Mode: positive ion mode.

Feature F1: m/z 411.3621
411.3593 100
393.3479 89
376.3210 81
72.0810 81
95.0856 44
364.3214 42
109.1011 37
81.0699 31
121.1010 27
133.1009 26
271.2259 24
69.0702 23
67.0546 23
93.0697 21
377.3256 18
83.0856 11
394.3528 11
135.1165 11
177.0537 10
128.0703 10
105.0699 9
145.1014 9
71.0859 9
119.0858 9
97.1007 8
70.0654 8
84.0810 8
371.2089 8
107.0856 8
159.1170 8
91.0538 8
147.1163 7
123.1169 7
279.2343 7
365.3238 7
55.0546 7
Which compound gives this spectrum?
Small ions: 159.1170 C12H15+, 147.1163 C11H15+, 145.1014 C11H13+, 135.1165 C10H15+, 133.1009 C10H13+, 123.1169 C9H15+, 121.1010 C9H13+, 119.0858 C9H11+, 109.1011 C8H13+, 107.0856 C8H11+, 105.0699 C8H9+, 97.1007 C7H13+, 95.0856 C7H11+, 93.0697 C7H9+, 91.0538 C7H7+, 84.0810 C5H10N+, 83.0856 C6H11+, 81.0699 C6H9+, 72.0810 C4H10N+, 71.0859 C5H11+, 70.0654 C4H8N+, 69.0702 C5H9+, 67.0546 C5H7+, 55.0546 C4H7+. No formula scored well. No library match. Retention time: 269 s.

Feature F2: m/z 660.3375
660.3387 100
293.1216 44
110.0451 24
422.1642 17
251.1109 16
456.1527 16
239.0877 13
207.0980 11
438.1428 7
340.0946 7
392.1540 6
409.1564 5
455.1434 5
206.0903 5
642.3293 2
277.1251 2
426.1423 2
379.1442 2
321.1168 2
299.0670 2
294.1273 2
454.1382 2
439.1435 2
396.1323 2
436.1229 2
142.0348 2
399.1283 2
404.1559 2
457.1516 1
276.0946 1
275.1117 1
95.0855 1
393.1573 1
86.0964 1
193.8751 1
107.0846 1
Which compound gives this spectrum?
No formula scored well. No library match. Retention time: 283 s.

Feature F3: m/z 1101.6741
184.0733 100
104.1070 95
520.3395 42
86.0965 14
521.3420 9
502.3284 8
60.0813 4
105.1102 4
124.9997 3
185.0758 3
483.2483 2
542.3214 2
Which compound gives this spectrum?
Small ions: 104.1070 C5H14NO+, 86.0965 C5H12N+. Often a marker: 104.1070 (choline); isomers are possible. No formula scored well. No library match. Retention time: 302 s.

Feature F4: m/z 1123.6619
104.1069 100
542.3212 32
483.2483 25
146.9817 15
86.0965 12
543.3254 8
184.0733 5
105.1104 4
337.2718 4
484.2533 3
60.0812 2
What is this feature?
Small ions: 104.1069 C5H14NO+, 86.0965 C5H12N+. Often a marker: 104.1069 (choline); isomers are possible. No formula scored well. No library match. Retention time: 303 s.

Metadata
Organism or sample type: Mus musculus
MS platform: Q Exactive
Sample: material: feces; method: C18 UHPLC, Q Exactive, positive mode; strain: C57BL/6N
Study: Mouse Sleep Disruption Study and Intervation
Keywords: Sleep Disruption
Accession: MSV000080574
